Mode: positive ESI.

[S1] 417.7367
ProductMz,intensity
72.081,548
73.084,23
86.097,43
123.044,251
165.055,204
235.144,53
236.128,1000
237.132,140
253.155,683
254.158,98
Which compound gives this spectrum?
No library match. No confident formula. Low-mass fragments fit 123.044 C7H7O2+, 72.081 C4H10N+. The spectrum may be mixed. Observed at 454 s. Collision energy 30.

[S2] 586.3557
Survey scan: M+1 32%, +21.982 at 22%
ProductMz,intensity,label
70.065,576,C4H8N+
72.081,642,C4H10N+
74.060,131,C3H8NO+
84.045,128,C4H6NO+
84.081,333,C5H10N+
86.097,1000,C5H12N+
116.071,105,C5H10NO2+
129.103,212,C6H13N2O+
136.077,105,C8H10NO+
157.134,143,C8H17N2O+
185.166,110,C10H21N2O+
189.124,113,C8H17N2O3+
201.123,170,C9H17N2O3+
209.764,201,
243.108,172,C8H19O8+
285.156,173,C12H21N4O4+
357.178,117,C15H25N4O6+
370.245,291,
374.205,166,
398.240,411,C18H32N5O5+ (C8H16N2O3 lost)
441.279,119,
469.277,200,C21H37N6O6+ (C5H11NO2 lost)
Best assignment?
[M+H]+ of C26H47N7O8; a weak lead is CC(C)CC(NC(=O)C(C)NC(=O)C(C)N)C(=O)NC(C(=O)NCC(=O)NCC(=O)NC(C(=O)O)C(C)C)C(C)C or something close to it. Observed at 459 s. Collision energy 30.

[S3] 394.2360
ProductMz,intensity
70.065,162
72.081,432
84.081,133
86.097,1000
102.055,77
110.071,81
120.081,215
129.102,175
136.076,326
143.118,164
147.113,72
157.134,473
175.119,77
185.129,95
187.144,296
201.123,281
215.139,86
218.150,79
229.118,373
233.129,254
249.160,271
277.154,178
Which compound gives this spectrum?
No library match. No confident formula. Low-mass fragments fit 157.134 C8H17N2O+, 147.113 C6H15N2O2+, 143.118 C7H15N2O+, 136.076 C8H10NO+, 129.102 C6H13N2O+, 120.081 C8H10N+, 110.071 C5H8N3+, 102.055 C4H8NO2+, 86.097 C5H12N+, 84.081 C5H10N+, 72.081 C4H10N+, 70.065 C4H8N+. Often a marker: 136.076 (tyrosine immonium), 120.081 (phenylalanine immonium), 86.097 (leucine or isoleucine immonium); isomers are possible. Observed at 459 s. Collision energy 30.

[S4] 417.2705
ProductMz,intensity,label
70.065,242,C4H8N+
72.081,789,C4H10N+
84.081,81,C5H10N+
86.097,662,C5H12N+
101.071,107,C4H9N2O+
116.071,120,C5H10NO2+
123.044,214,C7H7O2+
143.118,52,C7H15N2O+
165.055,179,C9H9O3+
171.149,124,C9H19N2O+
173.129,58,C8H17N2O2+
187.144,547,C9H19N2O2+
199.144,128,C10H19N2O2+
203.139,387,C9H19N2O3+
215.139,403,C10H19N2O3+
219.134,179,C9H19N2O4+ (C10H18N2O2 lost)
234.114,49,
235.144,65,
236.128,1000,
253.155,675,C13H21N2O3+ (C6H16N2O3 lost)
328.224,123,C16H30N3O4+ (C3H7NO2 lost)
399.192,168,
Identity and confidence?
Best ion formula, uncertain: C19H37N4O6+. The call may need more than this one scan. The spectrum may be mixed. Observed at 461 s. Collision energy 30.

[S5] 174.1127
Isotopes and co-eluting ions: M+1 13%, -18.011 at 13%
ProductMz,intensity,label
86.097,1000,C5H12N+ (C3H4O3 lost)
128.107,289,C7H14NO+ (CH2O2 lost)
132.102,316,C6H14NO2+ (C2H2O lost)
Best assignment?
[M+H]+ of C8H15NO3; a weak lead is N-acetyl-l-leucine, CC(=O)NC(CC(C)C)C(=O)O or something close to it. Observed at 455 s. Collision energy 30.
Ranked candidates for C8H15NO3 [M+H]+: N-acetyl-l-leucine, CC(=O)NC(CC(C)C)C(=O)O: 0.63; N-Acetyl-allo-isoleucine, CCC(C)C(NC(C)=O)C(=O)O: 0.06; N-acetyl-d-norleucine, CCCCC(NC(C)=O)C(=O)O: 0.06; not listed: 0.25

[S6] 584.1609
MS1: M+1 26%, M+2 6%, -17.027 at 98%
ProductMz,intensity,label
70.065,96,
72.081,72,
84.081,69,
86.097,59,
102.055,26,
116.071,26,
129.102,59,
136.076,20,
143.118,21,
145.028,186,C9H5O2+
169.097,27,
177.055,1000,C10H9O3+
181.050,161,C9H9O4+
186.124,58,
208.225,42,
229.155,29,
Annotation?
Best ion formula, uncertain: C25H30NO15+. Observed at 452 s. Collision energy 30.
Ranked candidates for C25H26O15 [M+NH4]+: COc1cc(C=CC(=O)OC(C(=O)O)C(O)C(O)C(OC(=O)c2cc(OC)c(O)c(OC)c2)C(=O)O)ccc1O (in silico): 0.09; COc1cc(C=CC(=O)OC(C(O)C(=O)O)C(O)C(OC(=O)c2cc(OC)c(O)c(OC)c2)C(=O)O)ccc1O (in silico): 0.04; not listed: 0.87

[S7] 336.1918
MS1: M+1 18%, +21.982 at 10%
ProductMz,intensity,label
70.065,39,
72.081,685,C4H10N+
84.081,44,C5H10N+
85.029,22,
86.097,104,C5H12N+
120.081,216,C8H10N+
125.096,134,C8H13O+
129.103,32,
143.118,1000,C7H15N2O+ (C10H11NO3 lost)
166.086,280,C9H12NO2+ (C8H14N2O2 lost)
171.113,646,C8H15N2O2+ (C9H11NO2 lost)
265.155,32,
318.181,21,
319.140,50,
336.190,78,C17H26N3O4+ precursor
Best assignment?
[M+H]+ of C17H25N3O4; a weak lead is Ala-Val-Phe, CC(N)C(=O)NC(C(=O)NC(Cc1ccccc1)C(=O)O)C(C)C or something close to it. Observed at 455 s. Collision energy 30.
Ranked candidates for C17H25N3O4 [M+H]+: Ala-Val-Phe, CC(N)C(=O)NC(C(=O)NC(Cc1ccccc1)C(=O)O)C(C)C: 0.25; Val-Ala-Phe, CC(NC(=O)C(N)C(C)C)C(=O)NC(Cc1ccccc1)C(=O)O: 0.07; not listed: 0.68

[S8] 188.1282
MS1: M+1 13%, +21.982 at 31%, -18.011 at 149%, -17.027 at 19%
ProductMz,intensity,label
55.055,48,C4H7+ (C5H11NO3 lost)
67.054,44,C5H7+ (C4H11NO3 lost)
79.055,31,
83.086,100,C6H11+ (C3H7NO3 lost)
93.070,36,
97.101,178,C7H13+ (C2H5NO3 lost)
107.086,253,C8H11+ (CH7NO3 lost)
111.080,30,
124.112,97,C8H14N+ (CH2O2 + H2O lost)
125.096,276,C8H13O+ (CH5NO2 lost)
135.080,193,C9H11O+ (2 H2O + NH3 lost)
142.123,165,C8H16NO+ (CH2O2 lost)
152.107,141,C9H14NO+ (2 H2O lost)
153.091,192,C9H13O2+ (H2O + NH3 lost)
170.118,1000,C9H16NO2+ (H2O lost)
171.101,40,C9H15O3+ (NH3 lost)
Identity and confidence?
Tentatively 9-amino-9-oxononanoic acid, NC(=O)CCCCCCCC(=O)O (C9H17NO3, [M+H]+). Likely class: Fatty Acyls. Observed at 451 s. Collision energy 30.
Ranked candidates for C9H17NO3 [M+H]+: 9-amino-9-oxononanoic acid, NC(=O)CCCCCCCC(=O)O: 0.53; 8-amino-7-oxononanoic acid, CC(N)C(=O)CCCCCC(=O)O: 0.07; 8-amino-2-methyl-8-oxooctanoic acid, CC(CCCCCC(N)=O)C(=O)O: 0.05; not listed: 0.35

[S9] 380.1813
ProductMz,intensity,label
70.065,269,C4H8N+
72.081,283,C4H10N+
84.045,97,C4H6NO+
84.081,98,C5H10N+
86.097,569,C5H12N+
110.071,323,C5H8N3+
120.081,260,C8H10N+
123.044,141,C7H7O2+
157.134,196,C8H17N2O+
175.119,77,
177.055,93,C10H9O3+
204.065,138,
205.050,237,C11H9O4+ (C7H17N3O2 lost)
235.108,152,C12H15N2O3+ (C6H11NO3 lost)
257.081,187,C15H13O4+ (C3H13N3O2 lost)
272.172,102,
299.091,683,
309.076,86,
317.102,95,
327.086,1000,
345.097,668,
345.145,214,C18H21N2O5+ (H2O + NH3 lost)
What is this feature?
The ion is C18H26N3O6+. This scan alone may not settle the call. The spectrum may be mixed. Observed at 455 s. Collision energy 30.

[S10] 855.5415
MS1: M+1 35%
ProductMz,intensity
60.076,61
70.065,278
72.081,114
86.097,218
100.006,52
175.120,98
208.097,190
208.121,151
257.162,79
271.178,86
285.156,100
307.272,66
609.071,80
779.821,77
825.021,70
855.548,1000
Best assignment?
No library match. No confident formula. Low-mass fragments fit 86.097 C5H12N+, 72.081 C4H10N+, 70.065 C4H8N+. Often a marker: 86.097 (leucine or isoleucine immonium), 70.065 (proline immonium); isomers are possible. Observed at 462 s. Collision energy 30.

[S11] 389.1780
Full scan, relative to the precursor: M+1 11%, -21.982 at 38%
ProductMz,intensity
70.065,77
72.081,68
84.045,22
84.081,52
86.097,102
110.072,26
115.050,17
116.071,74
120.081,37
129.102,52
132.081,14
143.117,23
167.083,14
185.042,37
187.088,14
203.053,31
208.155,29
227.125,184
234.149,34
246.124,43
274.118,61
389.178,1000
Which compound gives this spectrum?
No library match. No confident formula. Neutral losses: C6H10O5 to 227.125. Low-mass fragments fit 132.081 C9H10N+, 129.102 C6H13N2O+, 120.081 C8H10N+, 116.071 C5H10NO2+, 110.072 C5H8N3+, 86.097 C5H12N+, 84.081 C5H10N+, 84.045 C4H6NO+, 72.081 C4H10N+, 70.065 C4H8N+. Often a marker: 120.081 (phenylalanine immonium), 86.097 (leucine or isoleucine immonium), 84.081 (lysine or pipecolate immonium); isomers are possible. Observed at 459 s. Collision energy 30.

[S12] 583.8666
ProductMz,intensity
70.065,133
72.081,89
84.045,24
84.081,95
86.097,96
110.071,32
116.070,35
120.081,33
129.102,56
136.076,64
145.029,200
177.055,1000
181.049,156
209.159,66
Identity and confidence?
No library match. No confident formula. Low-mass fragments fit 136.076 C8H10NO+, 129.102 C6H13N2O+, 86.097 C5H12N+, 84.081 C5H10N+, 72.081 C4H10N+, 70.065 C4H8N+. Observed at 454 s. Collision energy 30.

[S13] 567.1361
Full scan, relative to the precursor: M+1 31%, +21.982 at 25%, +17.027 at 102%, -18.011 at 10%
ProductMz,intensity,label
70.065,37,
72.081,31,
86.097,79,
117.033,29,
145.029,340,C9H5O2+
149.060,21,
177.055,1000,C10H9O3+
181.050,167,C9H9O4+
Annotation?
Best ion formula, uncertain: C25H27O15+. Observed at 453 s. Collision energy 30.
Ranked candidates for C25H26O15 [M+H]+: COc1cc(C=CC(=O)OC(C(=O)O)C(O)C(O)C(OC(=O)c2cc(OC)c(O)c(OC)c2)C(=O)O)ccc1O (in silico): 0.13; not listed: 0.87

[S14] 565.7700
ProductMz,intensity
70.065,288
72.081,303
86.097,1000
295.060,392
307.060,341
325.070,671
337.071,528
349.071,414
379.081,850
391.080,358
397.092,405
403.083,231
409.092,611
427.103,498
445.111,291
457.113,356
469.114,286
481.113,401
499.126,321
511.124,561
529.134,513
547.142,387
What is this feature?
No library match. No confident formula. Low-mass fragments fit 86.097 C5H12N+, 72.081 C4H10N+, 70.065 C4H8N+. Often a marker: 86.097 (leucine or isoleucine immonium), 70.065 (proline immonium); isomers are possible. The spectrum may be mixed. Observed at 454 s. Collision energy 30.

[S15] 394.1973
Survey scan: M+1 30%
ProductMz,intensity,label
70.065,77,C4H8N+
72.081,926,C4H10N+
84.045,80,C4H6NO+
84.081,82,C5H10N+
86.097,392,C5H12N+
102.055,144,C4H8NO2+
120.081,141,C8H10N+
129.102,42,C6H13N2O+
136.076,296,C8H10NO+
166.086,191,C9H12NO2+
175.119,57,
183.113,44,C9H15N2O2+
187.144,232,C9H19N2O2+
201.123,561,C9H17N2O3+ (C10H11NO3 lost)
215.140,44,C10H19N2O3+ (C9H9NO3 lost)
229.118,1000,C10H17N2O4+ (C9H11NO2 lost)
231.113,87,C13H15N2O2+ (C6H13NO4 lost)
249.160,293,C14H21N2O2+ (C5H7NO4 lost)
277.119,213,C14H17N2O4+ (C5H11NO2 lost)
277.155,147,C15H21N2O3+ (C4H7NO3 lost)
295.128,64,C14H19N2O5+ (C5H9NO lost)
394.196,80,C19H28N3O6+ precursor
Annotation?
[M+H]+ of C19H27N3O6; a weak lead is Val-Glu-Phe, CC(C)C(N)C(=O)NC(CCC(=O)O)C(=O)NC(Cc1ccccc1)C(=O)O or something close to it. Likely class: Carboxylic acids and derivatives. Observed at 457 s. Collision energy 30.
Ranked candidates for C19H27N3O6 [M+H]+: Val-Glu-Phe, CC(C)C(N)C(=O)NC(CCC(=O)O)C(=O)NC(Cc1ccccc1)C(=O)O: 0.68; not listed: 0.32

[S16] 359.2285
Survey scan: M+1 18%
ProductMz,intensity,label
70.065,47,C4H8N+
72.081,50,C4H10N+
84.081,32,
86.097,627,C5H12N+
87.056,40,
98.024,26,
132.102,62,C6H14NO2+
141.102,106,C7H13N2O+
143.118,23,
155.118,170,C8H15N2O+
157.133,32,
166.086,30,
175.119,29,
183.113,147,C9H15N2O2+ (C7H16N2O3 lost)
189.123,34,
200.139,1000,C9H18N3O2+ (C7H13NO3 lost)
214.108,37,
228.135,479,C10H18N3O3+ (C6H13NO2 lost)
245.185,22,
255.170,33,
325.177,44,
342.203,22,
What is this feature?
[M+H]+ of C16H30N4O5; a weak lead is Asn-Leu-Ile, CCC(C)C(NC(=O)C(CC(C)C)NC(=O)C(N)CC(N)=O)C(=O)O or something close to it. Likely class: Polypeptides. Observed at 453 s. Collision energy 30.

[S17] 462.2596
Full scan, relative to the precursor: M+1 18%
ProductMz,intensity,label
70.065,48,C4H8N+
72.081,204,C4H10N+
84.081,27,
86.097,68,C5H12N+
123.044,66,C7H7O2+
129.102,23,
165.055,58,C9H9O3+
235.145,21,
236.128,517,C13H18NO3+
236.156,23,
253.155,359,C13H21N2O3+
417.202,1000,C22H29N2O6+ (C2H7N lost)
What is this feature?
Best ion formula, uncertain: C24H36N3O6+. Observed at 455 s. Collision energy 30.

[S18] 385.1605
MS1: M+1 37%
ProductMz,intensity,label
60.045,37,
70.065,169,C4H8N+
72.081,161,C4H10N+
84.081,113,C5H10N+
86.097,265,C5H12N+
110.071,45,
116.071,77,C5H10NO2+
120.080,56,C8H10N+
129.102,79,C6H13N2O+
130.066,52,C9H8N+
136.076,52,C8H10NO+
142.888,39,
160.076,154,C10H10NO+
188.071,195,C11H10NO2+ (C6H15NO6 lost)
206.081,1000,C11H12NO3+ (C6H13NO5 lost)
367.124,61,
Annotation?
C17H25N2O8+; most likely C17H21NO8 as [M+NH4]+. No structure assigned. Likely class: Indoles and derivatives. This scan alone may not settle the call. Observed at 450 s. Collision energy 30.
Ranked candidates for C17H21NO8 [M+NH4]+: O=C(O)C(Cc1c[nH]c2ccccc12)OC1OC(CO)C(O)C(O)C1O (in silico): 0.11; not listed: 0.89

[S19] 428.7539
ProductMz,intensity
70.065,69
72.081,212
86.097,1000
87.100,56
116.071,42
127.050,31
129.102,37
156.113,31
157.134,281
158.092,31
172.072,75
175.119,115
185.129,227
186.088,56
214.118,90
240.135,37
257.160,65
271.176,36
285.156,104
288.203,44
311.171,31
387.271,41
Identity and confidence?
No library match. No confident formula. Low-mass fragments fit 172.072 C6H10N3O3+, 157.134 C8H17N2O+, 86.097 C5H12N+, 72.081 C4H10N+, 70.065 C4H8N+. Often a marker: 86.097 (leucine or isoleucine immonium); isomers are possible. The spectrum may be mixed. Observed at 460 s. Collision energy 30.

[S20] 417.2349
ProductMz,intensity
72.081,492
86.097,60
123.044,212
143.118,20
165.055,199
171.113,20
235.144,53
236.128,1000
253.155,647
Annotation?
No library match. Formula candidates: C18H33N4O7+ (score 0.52, explains 95%). Top candidate: [M+H]+ of C18H32N4O7. If C18H33N4O7+: assigned ions: 253.155 C13H21N2O3+, 236.128 C13H18NO3+, 235.144 C13H19N2O2+, 165.055 C9H9O3+, 123.044 C7H7O2+, 86.097 C5H12N+, 72.081 C4H10N+. The spectrum may be mixed. Observed at 454 s. Collision energy 30.

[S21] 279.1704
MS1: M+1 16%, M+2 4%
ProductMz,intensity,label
69.070,37,
86.097,1000,C5H12N+ (C10H11NO3 lost)
120.081,34,
149.024,22,
166.086,70,C9H12NO2+ (C6H11NO lost)
279.170,120,C15H23N2O3+ precursor
What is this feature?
Likely H-Leu-Phe-OH, CC(C)CC(N)C(=O)NC(Cc1ccccc1)C(=O)O or a close isomer (C15H22N2O3, [M+H]+). Likely class: Carboxylic acids and derivatives. Observed at 463 s. Collision energy 30.
Ranked candidates for C15H22N2O3 [M+H]+: H-Leu-Phe-OH, CC(C)CC(N)C(=O)NC(Cc1ccccc1)C(=O)O: 0.26; H-Ile-Phe, CCC(C)C(N)C(=O)NC(Cc1ccccc1)C(=O)O: 0.06; not listed: 0.68

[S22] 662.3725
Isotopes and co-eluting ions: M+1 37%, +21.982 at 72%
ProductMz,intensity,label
56.050,162,C3H6N+
70.065,891,C4H8N+
72.081,257,C4H10N+
74.060,130,C3H8NO+
80.952,136,
84.045,237,C4H6NO+
84.081,333,C5H10N+
84.906,147,
86.097,1000,C5H12N+
116.071,191,C5H10NO2+
120.081,236,C8H10N+
129.102,207,C6H13N2O+
136.076,207,C8H10NO+
143.118,511,C7H15N2O+
147.113,143,C6H15N2O2+
171.113,266,C8H15N2O2+
225.781,150,
254.150,410,C12H20N3O3+
272.160,483,C12H22N3O4+
367.234,313,
385.248,202,
472.277,154,C21H38N5O7+ (C7H14N2O4 lost)
Identity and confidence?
Best ion formula, uncertain: C28H52N7O11+. Observed at 459 s. Collision energy 30.

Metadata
Mass spectrometer: Thermo Q Exactive Orbitrap
Study design: Mouse intestinal contents were profiled by untargeted metabolomics to see how enterotoxigenic Bacteroides fragilis and its toxin BFT change the gut metabolome.
Run type: pooled QC
Sample metadata: material: Feces; chromatography: Reversed phase; Thermo Hypersil GOLD aQ (100 x 2.1mm,1.9um)
Dataset: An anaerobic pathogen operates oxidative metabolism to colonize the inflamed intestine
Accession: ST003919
